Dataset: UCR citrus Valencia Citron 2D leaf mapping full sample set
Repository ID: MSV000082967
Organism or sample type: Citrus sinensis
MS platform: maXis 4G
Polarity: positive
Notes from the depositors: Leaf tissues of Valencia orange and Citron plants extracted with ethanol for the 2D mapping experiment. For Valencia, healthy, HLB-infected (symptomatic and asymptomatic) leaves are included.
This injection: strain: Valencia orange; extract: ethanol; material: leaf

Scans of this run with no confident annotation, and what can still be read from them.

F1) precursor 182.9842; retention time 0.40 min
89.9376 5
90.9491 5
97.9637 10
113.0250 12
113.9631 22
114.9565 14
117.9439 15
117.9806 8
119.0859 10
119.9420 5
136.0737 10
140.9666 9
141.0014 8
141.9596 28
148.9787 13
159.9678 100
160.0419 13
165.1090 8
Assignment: Reads as inorganic or metal-containing ion. This scan alone may not settle the call.

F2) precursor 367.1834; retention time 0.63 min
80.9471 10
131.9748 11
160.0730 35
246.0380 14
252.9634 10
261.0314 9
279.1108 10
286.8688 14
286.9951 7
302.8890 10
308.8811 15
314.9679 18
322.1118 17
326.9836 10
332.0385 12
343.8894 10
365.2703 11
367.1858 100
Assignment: The ion is C18H27N2O6+. This scan alone may not settle the call.

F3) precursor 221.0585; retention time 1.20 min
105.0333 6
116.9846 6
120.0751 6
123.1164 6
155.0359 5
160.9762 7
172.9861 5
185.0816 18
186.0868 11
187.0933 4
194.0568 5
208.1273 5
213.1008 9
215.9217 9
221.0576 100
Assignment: The ion is C10H10ClN4+. This scan alone may not settle the call.

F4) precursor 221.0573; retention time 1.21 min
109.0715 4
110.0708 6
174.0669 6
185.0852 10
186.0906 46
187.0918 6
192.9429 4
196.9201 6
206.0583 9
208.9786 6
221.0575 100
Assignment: Likely formula C10H9ClN4 ([M+H]+, ion C10H10ClN4+). This scan alone may not settle the call.
Fragment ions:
221.0575 C10H10ClN4+ (precursor)
110.0708 C5H8N3+

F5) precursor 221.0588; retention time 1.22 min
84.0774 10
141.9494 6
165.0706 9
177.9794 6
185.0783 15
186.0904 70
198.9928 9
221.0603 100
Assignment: Likely formula C10H9ClN4 ([M+H]+, ion C10H10ClN4+).

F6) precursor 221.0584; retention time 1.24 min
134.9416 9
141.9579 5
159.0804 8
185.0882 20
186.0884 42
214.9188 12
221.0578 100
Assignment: Best ion formula, uncertain: C10H10ClN4+. This scan alone may not settle the call.

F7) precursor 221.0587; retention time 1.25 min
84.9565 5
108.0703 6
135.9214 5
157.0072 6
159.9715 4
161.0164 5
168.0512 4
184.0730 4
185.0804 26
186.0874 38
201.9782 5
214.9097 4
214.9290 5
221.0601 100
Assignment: The ion is C10H10ClN4+. This scan alone may not settle the call.

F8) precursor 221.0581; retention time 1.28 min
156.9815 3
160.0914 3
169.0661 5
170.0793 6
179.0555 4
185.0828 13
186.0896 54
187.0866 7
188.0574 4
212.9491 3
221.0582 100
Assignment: Likely formula C10H9ClN4 ([M+H]+, ion C10H10ClN4+). This scan alone may not settle the call.
Fragment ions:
221.0582 C10H10ClN4+ (precursor)
185.0828 C10H9N4+ loss of HCl

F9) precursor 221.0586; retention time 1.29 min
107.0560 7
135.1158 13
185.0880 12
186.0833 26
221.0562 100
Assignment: Best ion formula, uncertain: C10H10ClN4+. This scan alone may not settle the call.

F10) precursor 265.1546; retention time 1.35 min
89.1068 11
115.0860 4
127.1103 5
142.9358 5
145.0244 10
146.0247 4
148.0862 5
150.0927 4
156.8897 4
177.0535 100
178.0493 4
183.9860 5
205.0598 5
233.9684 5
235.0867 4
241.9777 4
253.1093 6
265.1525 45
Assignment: Tentatively Feruloylputrescine, COc1cc(C=CC(=O)NCCCCN)ccc1O (C14H20N2O3, [M+H]+). Class: Cinnamic acids and derivatives.
Possible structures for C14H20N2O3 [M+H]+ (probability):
0.51 Feruloylputrescine, COc1cc(C=CC(=O)NCCCCN)ccc1O
0.08 COc1ccc(C=CC(=O)NCCCCN)cc1O
0.41 not listed
Fragment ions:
265.1525 C14H21N2O3+ (precursor)
178.0493 C9H8NO3+ loss of C5H13N
177.0535 C10H9O3+ loss of C4H12N2
127.1103 C8H15O+
115.0860 C5H11N2O+
89.1068 C4H13N2+

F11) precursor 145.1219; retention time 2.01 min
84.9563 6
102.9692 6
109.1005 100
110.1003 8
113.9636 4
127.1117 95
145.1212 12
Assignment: Likely formula C8H16O2 ([M+H]+, ion C8H17O2+).
Possible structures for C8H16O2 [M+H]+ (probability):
0.13 Tetrahydro-2,5-dimethyl-2H-pyranmethanol, CC1CCC(C)(CO)OC1
0.87 not listed
Fragment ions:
145.1212 C8H17O2+ (precursor)
127.1117 C8H15O+ loss of H2O
109.1005 C8H13+ loss of 2 H2O

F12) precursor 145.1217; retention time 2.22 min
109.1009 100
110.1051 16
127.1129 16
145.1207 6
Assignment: Likely formula C8H16O2 ([M+H]+, ion C8H17O2+). This scan alone may not settle the call.
Fragment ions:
145.1207 C8H17O2+ (precursor)
109.1009 C8H13+ loss of 2 H2O

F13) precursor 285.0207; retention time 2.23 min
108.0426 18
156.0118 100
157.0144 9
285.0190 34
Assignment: [M+H]+ of C10H9ClN4O2S, probably Sulfachloropyridazine, Nc1ccc(S(=O)(=O)Nc2ccc(Cl)nn2)cc1. Class: Benzene and substituted derivatives.
Possible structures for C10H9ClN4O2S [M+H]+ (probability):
0.88 Sulfachloropyridazine, Nc1ccc(S(=O)(=O)Nc2ccc(Cl)nn2)cc1
0.04 Sulfaclozine, Nc1ccc(S(=O)(=O)Nc2cncc(Cl)n2)cc1
0.08 not listed
Fragment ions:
285.0190 C10H10ClN4O2S+ (precursor)
156.0118 C6H6NO2S+ from *S(=O)(=O)c1ccc(N)cc1

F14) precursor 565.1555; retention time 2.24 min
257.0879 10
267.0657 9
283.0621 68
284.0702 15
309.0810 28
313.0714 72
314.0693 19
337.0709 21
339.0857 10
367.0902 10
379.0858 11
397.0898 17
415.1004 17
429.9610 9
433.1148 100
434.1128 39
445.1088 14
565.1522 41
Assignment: Tentatively O=c1cc(-c2ccc(O)cc2)oc2c(C3OC(CO)C(O)C(O)C3OC3OC(CO)C(O)C3O)c(O)cc(O)c12 or a related isomer (C26H28O14, [M+H]+).
Possible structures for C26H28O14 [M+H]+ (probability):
0.10 Isovitexin 2''-O-arabinoside, O=c1cc(-c2ccc(O)cc2)oc2cc(O)c(C3OC(CO)C(O)C(O)C3OC3OCC(O)C(O)C3O)c(O)c12
0.06 O=c1cc(-c2ccc(O)cc2)oc2c(C3OC(CO)C(O)C(O)C3OC3OCC(O)C(O)C3O)c(O)cc(O)c12
0.04 O=c1cc(-c2ccc(O)cc2)oc2c(C3OC(CO)C(O)C(O)C3OC3OC(CO)C(O)C3O)c(O)cc(O)c12
0.80 not listed
Fragment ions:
565.1522 C26H29O14+ (precursor)
445.1088 C22H21O10+
433.1148 C21H21O10+
415.1004 C21H19O9+
397.0898 C21H17O8+
379.0858 C14H19O12+
339.0857 C19H15O6+
337.0709 C19H13O6+
313.0714 C17H13O6+
309.0810 C11H17O10+
267.0657 C16H11O4+
257.0879 C8H17O9+

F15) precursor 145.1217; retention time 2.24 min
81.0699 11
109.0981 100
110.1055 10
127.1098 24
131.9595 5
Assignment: The ion is C8H17O2+. This scan alone may not settle the call.
